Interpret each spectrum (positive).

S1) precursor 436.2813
pic 58.0655 / 16 [C3H8N+], pic 69.0702 / 4 [C5H9+], pic 81.0698 / 11 [C6H9+], pic 83.0857 / 4 [C6H11+], pic 88.0393 / 4, pic 95.0856 / 17 [C7H11+], pic 98.9843 / 5 [H4O4P+], pic 109.1012 / 12 [C8H13+], pic 264.2683 / 100 [C18H34N+ (loss of C3H9O6P)], pic 282.2789 / 64 [C18H36NO+ (loss of C3H7O5P)], pic 312.2520 / 4, pic 362.2445 / 6 [C18H37NO4P+ (loss of C3H6O2)], pic 418.2717 / 10 [C21H41NO5P+ (loss of H2O)], pic 436.2832 / 4 [C21H43NO6P+ precursor]
ID: A weak lead: LPE O-16:2, C21H42NO6P, [M+H]+. (p = 0.67). RT = 6.6 min

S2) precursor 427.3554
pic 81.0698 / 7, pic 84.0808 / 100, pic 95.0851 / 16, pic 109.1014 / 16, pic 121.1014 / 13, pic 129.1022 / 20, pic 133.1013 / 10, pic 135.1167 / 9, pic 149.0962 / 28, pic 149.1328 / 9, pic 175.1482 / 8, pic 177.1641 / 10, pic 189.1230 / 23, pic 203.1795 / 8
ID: Low-mass fragments fit 149.1328 C11H17+, 149.0962 C10H13O+, 135.1167 C10H15+, 133.1013 C10H13+, 129.1022 C6H13N2O+, 121.1014 C9H13+, 109.1014 C8H13+, 95.0851 C7H11+, 84.0808 C5H10N+, 81.0698 C6H9+. Often a marker: 84.0808 (lysine or pipecolate immonium); isomers are possible. No formula scored well. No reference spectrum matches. RT = 7.8 min

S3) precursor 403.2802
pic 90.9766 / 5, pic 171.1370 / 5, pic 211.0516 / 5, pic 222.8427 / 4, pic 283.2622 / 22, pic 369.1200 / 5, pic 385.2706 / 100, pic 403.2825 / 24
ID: Precursor loses H2O to 385.2706. Ranked ion formulas (unconfirmed): C23H40NaO4+ (score 0.39, explains 66%). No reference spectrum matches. RT = 8.6 min

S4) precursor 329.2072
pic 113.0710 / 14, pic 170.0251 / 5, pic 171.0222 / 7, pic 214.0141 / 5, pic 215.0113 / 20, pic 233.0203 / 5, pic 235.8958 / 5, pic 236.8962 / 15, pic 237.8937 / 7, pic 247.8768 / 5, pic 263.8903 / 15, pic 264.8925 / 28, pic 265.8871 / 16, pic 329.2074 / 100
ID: Ion formula C19H30NaO3+; adduct and structure open. Another ion of the same compound would help confirm this. Much of the strong signal is not assigned to this ion. RT = 7.9 min

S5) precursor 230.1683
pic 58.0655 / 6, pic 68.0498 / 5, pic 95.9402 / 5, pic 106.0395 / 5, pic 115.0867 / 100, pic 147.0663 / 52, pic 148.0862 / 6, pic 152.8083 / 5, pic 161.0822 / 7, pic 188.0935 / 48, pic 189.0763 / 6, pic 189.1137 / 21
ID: Best ion formula, uncertain: C10H21N4O2+. The selected precursor is its M+1 isotope peak. RT = 11.6 min

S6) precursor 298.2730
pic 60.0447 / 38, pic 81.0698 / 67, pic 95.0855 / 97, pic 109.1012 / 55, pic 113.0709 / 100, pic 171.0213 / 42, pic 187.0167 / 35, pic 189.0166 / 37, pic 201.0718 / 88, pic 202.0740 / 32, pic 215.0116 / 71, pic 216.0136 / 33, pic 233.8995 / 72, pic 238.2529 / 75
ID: Ion formula C18H36NO2+; adduct and structure open. Much of the strong signal is not assigned to this ion. RT = 7.7 min

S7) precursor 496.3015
pic 70.0652 / 11 [C4H8N+], pic 73.0284 / 2, pic 86.0964 / 4, pic 104.1069 / 29 [C5H14NO+], pic 116.0706 / 100 [C5H10NO2+], pic 166.9846 / 4, pic 184.0733 / 40 [C5H15NO4P+], pic 246.9419 / 3
ID: Best ion formula, uncertain: C23H47NO8P+. Class: Glycerophospholipids. (p = 0.66). RT = 6.9 min

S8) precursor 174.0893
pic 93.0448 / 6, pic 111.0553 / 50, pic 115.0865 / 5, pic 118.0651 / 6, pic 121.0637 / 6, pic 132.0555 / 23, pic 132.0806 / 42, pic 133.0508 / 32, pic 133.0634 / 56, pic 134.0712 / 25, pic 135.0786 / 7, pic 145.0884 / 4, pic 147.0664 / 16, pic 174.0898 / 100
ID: Precursor loses C2H2O to 132.0806. Low-mass fragments fit 147.0664 C7H7N4+, 134.0712 C7H8N3+, 133.0508 C6H5N4+, 132.0806 C9H10N+, 132.0555 C7H6N3+, 118.0651 C8H8N+. No formula scored well. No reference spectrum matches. RT = 8.4 min

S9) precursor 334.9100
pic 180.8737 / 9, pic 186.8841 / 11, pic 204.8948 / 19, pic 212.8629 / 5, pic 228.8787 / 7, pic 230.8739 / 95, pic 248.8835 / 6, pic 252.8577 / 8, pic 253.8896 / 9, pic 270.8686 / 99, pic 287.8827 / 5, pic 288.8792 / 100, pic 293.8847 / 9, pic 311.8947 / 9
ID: Likely inorganic or metal-containing ion. (p = 0.80). RT = 12.0 min

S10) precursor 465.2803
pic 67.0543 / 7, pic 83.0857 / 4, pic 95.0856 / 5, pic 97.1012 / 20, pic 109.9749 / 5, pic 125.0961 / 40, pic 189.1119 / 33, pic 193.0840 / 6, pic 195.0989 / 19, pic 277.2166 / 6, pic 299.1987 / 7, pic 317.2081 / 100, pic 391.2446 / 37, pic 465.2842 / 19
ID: Low-mass fragments fit 125.0961 C8H13O+, 97.1012 C7H13+, 67.0543 C5H7+. Ranked ion formulas (unconfirmed): C24H42NaO7+ (score 0.48, explains 96%). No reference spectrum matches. RT = 6.9 min

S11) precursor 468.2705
pic 54.0343 / 6 [C3H4N+], pic 69.0701 / 5 [C5H9+], pic 71.0857 / 4, pic 83.0856 / 6 [C6H11+], pic 88.0392 / 35 [C3H6NO2+], pic 97.1012 / 7 [C7H13+], pic 98.9842 / 6 [H4O4P+], pic 104.1069 / 13 [C5H14NO+], pic 155.0103 / 43 [C3H8O5P+], pic 250.2527 / 49 [C17H32N+], pic 252.2680 / 4 [C17H34N+], pic 296.2581 / 100 [C18H34NO2+ (loss of C3H9O6P)], pic 314.2692 / 9 [C18H36NO3+ (loss of C3H7O5P)], pic 407.1944 / 3
ID: A weak lead: LPS O-15:1, C21H42NO8P, [M+H]+. (p = 0.91). RT = 6.8 min

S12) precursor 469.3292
pic 88.0393 / 58, pic 95.0855 / 30 [C7H11+], pic 119.0855 / 36 [C9H11+], pic 135.1168 / 34 [C10H15+], pic 147.1169 / 33 [C11H15+], pic 155.0105 / 61, pic 187.1480 / 80 [C14H19+], pic 189.1638 / 36 [C14H21+], pic 201.1638 / 63 [C15H21+], pic 221.1531 / 30 [C14H21O2+], pic 250.2529 / 59, pic 296.2580 / 100, pic 297.2618 / 42, pic 423.3260 / 48 [C29H43O2+ (loss of CH2O2)]
ID: C30H45O4+; most likely C30H44O4 as [M+H]+. No structure assigned. Class: Prenol lipids. (p = 0.74). RT = 6.9 min

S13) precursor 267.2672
pic 57.0702 / 42 [C4H9+], pic 67.0544 / 8 [C5H7+], pic 69.0701 / 15 [C5H9+ (loss of C13H26O)], pic 71.0855 / 42 [C5H11+ (loss of C13H24O)], pic 81.0700 / 25 [C6H9+ (loss of C12H26O)], pic 90.9767 / 100, pic 95.0857 / 17 [C7H11+ (loss of C11H24O)], pic 97.1012 / 6 [C7H13+ (loss of C11H22O)], pic 109.1016 / 6 [C8H13+ (loss of C10H22O)], pic 123.1167 / 17 [C9H15+ (loss of C9H20O)], pic 141.1277 / 28 [C9H17O+ (loss of C9H18)], pic 158.9644 / 17, pic 184.8890 / 66, pic 185.8885 / 5
ID: Ion formula C18H35O+; adduct and structure open. (p = 0.91). RT = 8.2 min.
Candidates for C18H34O [M+H]+, with the chance of each: CCCCCCCCC=CCCC(=O)CCCCC (in silico), p=11% | 2-pentyl-3-[(Z)-undec-2-enyl]oxirane, CCCCCCCCC=CCC1OC1CCCCC, p=3% | none of these, p=86%

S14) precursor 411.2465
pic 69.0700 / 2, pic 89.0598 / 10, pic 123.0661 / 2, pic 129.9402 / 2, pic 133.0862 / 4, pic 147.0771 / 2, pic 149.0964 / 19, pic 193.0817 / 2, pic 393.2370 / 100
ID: Precursor loses H2O to 393.2370. Low-mass fragments fit 149.0964 C10H13O+, 89.0598 C4H9O2+. No formula scored well. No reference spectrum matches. RT = 7.7 min

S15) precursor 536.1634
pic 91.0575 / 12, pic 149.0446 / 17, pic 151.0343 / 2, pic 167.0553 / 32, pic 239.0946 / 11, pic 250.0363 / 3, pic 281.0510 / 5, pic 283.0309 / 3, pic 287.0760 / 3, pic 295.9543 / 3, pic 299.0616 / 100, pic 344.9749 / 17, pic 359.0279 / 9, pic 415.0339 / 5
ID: Likely siloxane background ion. (p = 0.95). RT = 11.9 min

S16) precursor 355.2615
pic 84.9597 / 12, pic 159.1169 / 12 [C12H15+ (loss of C12H20O2)], pic 199.0389 / 38, pic 213.1640 / 22 [C16H21+ (loss of C8H14O2)], pic 217.0496 / 91, pic 218.0516 / 15, pic 227.1793 / 12 [C17H23+ (loss of C7H12O2)], pic 229.1579 / 10 [C16H21O+ (loss of C8H14O)], pic 240.0655 / 13, pic 285.2208 / 21 [C20H29O+ (loss of C4H6O)], pic 308.8997 / 19, pic 319.2416 / 25 [C24H31+ (loss of 2 H2O)], pic 337.2521 / 91 [C24H33O+ (loss of H2O)], pic 355.2626 / 100 [C24H35O2+ precursor]
ID: C24H35O2+; most likely C24H38O4 as [M+H-2H2O]+. No structure assigned. (p = 0.70). RT = 6.7 min.
Candidates for C24H38O4 [M+H-2H2O]+, with the chance of each: Apocholic acid, CC(CCC(=O)O)C1CCC2=C3CCC4CC(O)CCC4(C)C3CC(O)C21C, p=22% | 3a,7k-chenodeoxy-cholic-acid, CC(CCC(=O)O)C1CCC2C3C(=O)CC4CC(O)CCC4(C)C3CCC12C, p=6% | none of these, p=72%

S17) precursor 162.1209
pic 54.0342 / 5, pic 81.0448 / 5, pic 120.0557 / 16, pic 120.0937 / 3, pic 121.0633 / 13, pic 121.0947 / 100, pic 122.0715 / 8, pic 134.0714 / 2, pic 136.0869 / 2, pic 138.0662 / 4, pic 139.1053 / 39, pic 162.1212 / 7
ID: No formula scored well. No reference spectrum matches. RT = 11.9 min

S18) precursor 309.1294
pic 67.0545 / 8 [C5H7+], pic 69.0334 / 3 [C4H5O+], pic 81.0699 / 11 [C6H9+], pic 90.9767 / 4, pic 93.0698 / 4 [C7H9+], pic 95.0854 / 13 [C7H11+], pic 107.0858 / 9 [C8H11+], pic 109.1013 / 10 [C8H13+], pic 113.0711 / 5 [C5H9N2O+ (loss of C7H8N4O3)], pic 121.1014 / 4, pic 137.0685 / 3, pic 220.9059 / 13, pic 221.9052 / 4, pic 309.1301 / 100 [C12H17N6O4+ precursor]
ID: Best ion formula, uncertain: C12H17N6O4+. The call may need more than this one scan. (p = 0.57). RT = 7.5 min.
Candidates for C12H16N6O4 [M+H]+, with the chance of each: CNC(=O)C1OC(n2cnc3c(NC)ncnc32)C(O)C1O, p=14% | none of these, p=86%

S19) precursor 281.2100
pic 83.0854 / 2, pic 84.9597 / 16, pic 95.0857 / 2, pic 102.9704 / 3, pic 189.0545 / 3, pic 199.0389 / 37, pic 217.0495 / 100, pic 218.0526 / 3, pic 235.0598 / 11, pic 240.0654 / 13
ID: Ion formula C17H29O3+; adduct and structure open. This scan alone may not settle the call. Much of the strong signal is not assigned to this ion. RT = 7.4 min

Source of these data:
Organism: Pan troglodytes
Instrument: Q Exactive
Method: LC-MS/MS, Q Exactive, DDA
Extract: 50% methanol
Material: feces
Title: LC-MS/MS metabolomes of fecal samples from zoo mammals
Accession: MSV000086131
